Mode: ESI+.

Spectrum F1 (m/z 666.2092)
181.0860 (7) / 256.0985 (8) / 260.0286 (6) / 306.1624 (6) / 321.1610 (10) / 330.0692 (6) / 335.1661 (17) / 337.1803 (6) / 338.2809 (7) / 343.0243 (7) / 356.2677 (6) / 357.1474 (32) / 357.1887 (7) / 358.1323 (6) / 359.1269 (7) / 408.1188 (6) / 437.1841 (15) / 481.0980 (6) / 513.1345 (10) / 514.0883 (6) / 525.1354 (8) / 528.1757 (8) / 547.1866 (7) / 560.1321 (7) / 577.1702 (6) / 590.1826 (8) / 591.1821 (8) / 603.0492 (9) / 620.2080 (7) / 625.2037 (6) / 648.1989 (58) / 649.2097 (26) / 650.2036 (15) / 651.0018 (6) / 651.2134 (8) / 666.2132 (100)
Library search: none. Formula candidates: C22H41N3O18P+ 0.20. Mass differences fit H2O to 648.1989. tR 5.3 min.

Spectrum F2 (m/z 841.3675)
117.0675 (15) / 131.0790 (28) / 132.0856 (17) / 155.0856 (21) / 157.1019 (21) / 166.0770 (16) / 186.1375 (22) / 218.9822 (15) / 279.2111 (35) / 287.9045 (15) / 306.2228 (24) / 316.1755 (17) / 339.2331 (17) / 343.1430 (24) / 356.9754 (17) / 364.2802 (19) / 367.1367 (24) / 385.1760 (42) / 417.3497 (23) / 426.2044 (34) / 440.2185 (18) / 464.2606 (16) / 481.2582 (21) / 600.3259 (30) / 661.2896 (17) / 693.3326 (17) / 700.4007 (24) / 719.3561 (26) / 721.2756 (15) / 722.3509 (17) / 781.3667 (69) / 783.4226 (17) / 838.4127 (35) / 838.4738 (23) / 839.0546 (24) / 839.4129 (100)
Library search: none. No confident formula. Fragments with one fitting formula: 157.1019 C12H13+, 155.0856 C12H11+. tR 6.1 min.

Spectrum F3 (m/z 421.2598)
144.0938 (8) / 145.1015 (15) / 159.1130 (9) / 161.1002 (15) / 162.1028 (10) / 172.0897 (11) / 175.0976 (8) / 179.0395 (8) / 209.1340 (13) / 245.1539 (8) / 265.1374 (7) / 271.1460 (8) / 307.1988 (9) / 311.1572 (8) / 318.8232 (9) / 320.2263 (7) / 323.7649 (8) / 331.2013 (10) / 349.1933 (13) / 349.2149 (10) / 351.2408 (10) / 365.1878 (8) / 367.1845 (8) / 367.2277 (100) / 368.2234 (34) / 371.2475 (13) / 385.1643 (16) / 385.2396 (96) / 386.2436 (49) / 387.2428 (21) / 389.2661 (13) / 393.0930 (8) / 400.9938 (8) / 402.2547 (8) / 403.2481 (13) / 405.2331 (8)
Likely formula C24H36O6 ([M+H]+, ion C24H37O6+). tR 4.0 min.

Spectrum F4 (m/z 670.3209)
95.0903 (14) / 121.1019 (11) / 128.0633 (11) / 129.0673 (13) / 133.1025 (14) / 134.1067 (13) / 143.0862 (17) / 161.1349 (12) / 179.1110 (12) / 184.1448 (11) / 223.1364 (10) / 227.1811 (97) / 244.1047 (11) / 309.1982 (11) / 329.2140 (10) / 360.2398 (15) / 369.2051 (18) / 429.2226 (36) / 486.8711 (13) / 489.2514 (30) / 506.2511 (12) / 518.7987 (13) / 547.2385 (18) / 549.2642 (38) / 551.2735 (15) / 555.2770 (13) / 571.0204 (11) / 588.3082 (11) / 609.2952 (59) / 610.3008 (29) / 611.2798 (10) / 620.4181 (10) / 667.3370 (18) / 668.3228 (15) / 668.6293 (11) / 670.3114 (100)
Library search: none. No confident formula. Fragments with one fitting formula: 143.0862 C11H11+, 121.1019 C9H13+. tR 5.8 min.

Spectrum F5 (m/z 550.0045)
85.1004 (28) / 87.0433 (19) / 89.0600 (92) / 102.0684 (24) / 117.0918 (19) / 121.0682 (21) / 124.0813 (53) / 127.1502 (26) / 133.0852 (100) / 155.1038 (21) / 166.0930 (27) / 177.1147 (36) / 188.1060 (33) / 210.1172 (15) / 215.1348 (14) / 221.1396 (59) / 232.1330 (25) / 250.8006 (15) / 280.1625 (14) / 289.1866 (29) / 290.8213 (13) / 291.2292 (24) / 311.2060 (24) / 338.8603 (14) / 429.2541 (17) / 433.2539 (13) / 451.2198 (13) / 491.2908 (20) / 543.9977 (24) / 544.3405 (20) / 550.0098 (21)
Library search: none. No confident formula. Fragments with one fitting formula: 117.0918 C6H13O2+, 89.0600 C4H9O2+, 87.0433 C4H7O2+, 85.1004 C6H13+. Commonly read as 89.0600 (polyethylene glycol unit), though other structures fit. tR 6.2 min.

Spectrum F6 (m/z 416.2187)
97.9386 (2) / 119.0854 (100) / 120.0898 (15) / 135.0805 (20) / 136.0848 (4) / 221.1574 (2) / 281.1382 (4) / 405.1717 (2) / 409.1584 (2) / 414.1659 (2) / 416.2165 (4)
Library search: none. Formula candidates: C22H30N3O5+ 0.11. Fragments with one fitting formula: 135.0805 C9H11O+, 119.0854 C9H11+. tR 5.3 min.

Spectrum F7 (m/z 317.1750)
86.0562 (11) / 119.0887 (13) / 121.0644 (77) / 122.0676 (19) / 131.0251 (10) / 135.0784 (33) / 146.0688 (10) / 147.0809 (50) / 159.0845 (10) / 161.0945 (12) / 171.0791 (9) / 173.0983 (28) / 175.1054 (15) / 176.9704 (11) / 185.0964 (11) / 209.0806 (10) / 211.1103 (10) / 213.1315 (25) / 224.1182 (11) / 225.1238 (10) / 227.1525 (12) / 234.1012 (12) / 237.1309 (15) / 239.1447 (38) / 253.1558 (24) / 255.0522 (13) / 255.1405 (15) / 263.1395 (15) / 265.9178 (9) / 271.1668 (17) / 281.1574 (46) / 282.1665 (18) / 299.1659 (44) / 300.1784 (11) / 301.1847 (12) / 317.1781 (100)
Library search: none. No confident formula. tR 3.0 min.

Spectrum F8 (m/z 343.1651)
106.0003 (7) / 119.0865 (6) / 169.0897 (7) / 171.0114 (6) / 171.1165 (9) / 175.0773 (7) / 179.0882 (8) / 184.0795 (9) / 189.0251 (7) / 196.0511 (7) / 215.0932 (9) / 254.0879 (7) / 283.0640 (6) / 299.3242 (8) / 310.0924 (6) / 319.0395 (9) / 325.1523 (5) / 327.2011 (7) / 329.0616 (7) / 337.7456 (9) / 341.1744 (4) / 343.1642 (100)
The ion is C17H24N2NaO4+. Another ion of the same compound would help confirm this. tR 3.7 min.

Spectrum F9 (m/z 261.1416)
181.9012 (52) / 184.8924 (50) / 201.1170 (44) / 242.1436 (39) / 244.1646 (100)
Likely formula C15H20N2S ([M+H]+, ion C15H21N2S+). tR 9.6 min.

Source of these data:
Organism: Homo sapiens
Mass spectrometer: maXis
Study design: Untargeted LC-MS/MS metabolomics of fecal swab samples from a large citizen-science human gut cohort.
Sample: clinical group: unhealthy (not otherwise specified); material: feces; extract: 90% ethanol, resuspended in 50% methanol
Study: AmericanGut3K dataset
Accession: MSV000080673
